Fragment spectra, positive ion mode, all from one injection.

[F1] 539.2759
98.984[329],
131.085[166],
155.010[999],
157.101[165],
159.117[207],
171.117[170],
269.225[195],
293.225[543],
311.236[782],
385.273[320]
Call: Fragments with one fitting formula: 171.117 C13H15+, 159.117 C12H15+, 157.101 C12H13+, 131.085 C10H11+. Elutes at 371 s.

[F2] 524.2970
69.070[75] (C5H9+),
81.070[83] (C6H9+),
83.086[120] (C6H11+),
95.086[77] (C7H11+),
104.107[325] (C5H14NO+),
109.101[56] (C8H13+),
121.101[78] (C9H13+),
184.073[84] (C5H15NO4P+),
339.289[999] (C21H39O3+),
340.291[66]
Call: Ion formula probably C24H47NO9P+. Estimated probability 0.52. Elutes at 371 s.

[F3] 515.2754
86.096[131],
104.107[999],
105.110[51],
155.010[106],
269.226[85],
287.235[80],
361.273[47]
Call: Fragments with one fitting formula: 104.107 C5H14NO+, 86.096 C5H12N+. Commonly read as 104.107 (choline), though other structures fit. Elutes at 371 s.

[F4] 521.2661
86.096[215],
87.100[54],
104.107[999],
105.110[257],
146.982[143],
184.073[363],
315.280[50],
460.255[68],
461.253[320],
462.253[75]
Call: Ion formula probably C22H44NNaO9P+. What was isolated is the M+1 isotope of that ion. Estimated probability 0.56. Elutes at 372 s.

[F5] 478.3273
57.070[51] (C4H9+),
71.073[67],
71.086[57] (C5H11+),
86.096[879] (C5H12N+),
125.000[227] (C2H6O4P+),
163.015[295] (C5H8O4P+),
181.025[55],
184.073[59] (C5H15NO4P+),
419.256[164] (C21H40O6P+ loss of C3H9N),
478.328[999] (C24H49NO6P+ precursor)
Call: Probably LPC 16:0, C24H50NO7P, as [M+H-H2O]+. Estimated probability 0.82. Elutes at 373 s.

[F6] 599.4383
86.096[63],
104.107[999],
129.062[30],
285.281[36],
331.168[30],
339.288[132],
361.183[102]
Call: Fragments with one fitting formula: 104.107 C5H14NO+, 86.096 C5H12N+. Commonly read as 104.107 (choline), though other structures fit. Elutes at 374 s.

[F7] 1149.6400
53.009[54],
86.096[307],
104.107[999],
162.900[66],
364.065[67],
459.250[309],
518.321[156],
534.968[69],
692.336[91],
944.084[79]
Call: Fragments with one fitting formula: 104.107 C5H14NO+, 86.096 C5H12N+. Commonly read as 104.107 (choline), 86.096 (leucine or isoleucine immonium), though other structures fit. Elutes at 375 s.

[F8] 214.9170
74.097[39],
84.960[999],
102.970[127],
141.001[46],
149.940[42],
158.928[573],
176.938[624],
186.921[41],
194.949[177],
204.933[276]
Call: Likely inorganic or metal-containing ion. Estimated probability 0.80. Elutes at 376 s.

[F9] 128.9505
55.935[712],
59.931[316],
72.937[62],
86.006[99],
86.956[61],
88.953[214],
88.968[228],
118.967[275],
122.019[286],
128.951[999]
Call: Likely inorganic or metal-containing ion. Estimated probability 0.80. Elutes at 377 s.

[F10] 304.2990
58.066[204] (C3H8N+),
90.977[22],
91.054[568] (C7H7+),
212.237[280] (C14H30N+ loss of C7H8),
304.299[999] (C21H38N+ precursor)
Call: Likely Benzododecinium, CCCCCCCCCCCC[N+](C)(C)Cc1ccccc1 or a close isomer (C21H38N, [M]+). Estimated probability 0.76. Elutes at 377 s.
Chance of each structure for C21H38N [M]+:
- Benzododecinium, CCCCCCCCCCCC[N+](C)(C)Cc1ccccc1: 0.76
- something else: 0.24

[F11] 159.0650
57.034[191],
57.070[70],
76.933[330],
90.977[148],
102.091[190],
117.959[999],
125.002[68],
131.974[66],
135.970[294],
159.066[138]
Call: Ion formula probably C7H11O4+. This scan alone may not settle the call. Much of the strong signal is not assigned to this ion. Elutes at 378 s.

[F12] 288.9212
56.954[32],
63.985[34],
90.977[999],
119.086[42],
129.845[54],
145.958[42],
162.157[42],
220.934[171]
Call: Likely inorganic or metal-containing ion. Estimated probability 0.65. Elutes at 379 s.

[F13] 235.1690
57.070[167] (C4H9+ (piece *C(C)(C)C)),
123.044[12] (C7H7O2+),
179.107[232] (C11H15O2+ (piece *c1cc(C=O)cc(C(C)(C)C)c1O)),
235.169[999] (C15H23O2+ precursor)
Call: Likely 3,5-Ditert-butyl-4-hydroxybenzaldehyde, CC(C)(C)c1cc(C=O)cc(C(C)(C)C)c1O (C15H22O2, [M+H]+). Estimated probability 0.88. Elutes at 380 s.
Chance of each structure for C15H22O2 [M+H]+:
- 3,5-Ditert-butyl-4-hydroxybenzaldehyde, CC(C)(C)c1cc(C=O)cc(C(C)(C)C)c1O: 0.88
- 3,5-Di-tert-butylsalicylaldehyde, CC(C)(C)c1cc(C=O)c(O)c(C(C)(C)C)c1: 0.06
- something else: 0.06

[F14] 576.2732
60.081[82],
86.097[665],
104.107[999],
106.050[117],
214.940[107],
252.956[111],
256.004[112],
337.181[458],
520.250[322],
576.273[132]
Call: Fragments with one fitting formula: 106.050 C3H8NO3+, 104.107 C5H14NO+, 86.097 C5H12N+, 60.081 C3H10N+. Commonly read as 104.107 (choline), 86.097 (leucine or isoleucine immonium), though other structures fit. Elutes at 382 s.

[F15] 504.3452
71.073[54],
86.096[999] (C5H12N+),
104.107[149] (C5H14NO+),
125.000[213] (C2H6O4P+),
163.015[228] (C5H8O4P+),
184.073[56] (C5H15NO4P+),
195.187[39],
330.203[40],
445.269[293] (C23H42O6P+ loss of C3H9N),
504.345[779] (C26H51NO6P+ precursor)
Call: Ion formula probably C26H51NO6P+. Estimated probability 0.84. Elutes at 382 s.

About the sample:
Sample origin: Mus musculus
MS platform: Q Exactive
Preparation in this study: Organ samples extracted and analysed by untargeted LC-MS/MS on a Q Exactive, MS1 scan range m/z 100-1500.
This injection: material: blood; sex: female
Study: ABX 3D Mouse Plates 22-28
Keywords: 3DMouse
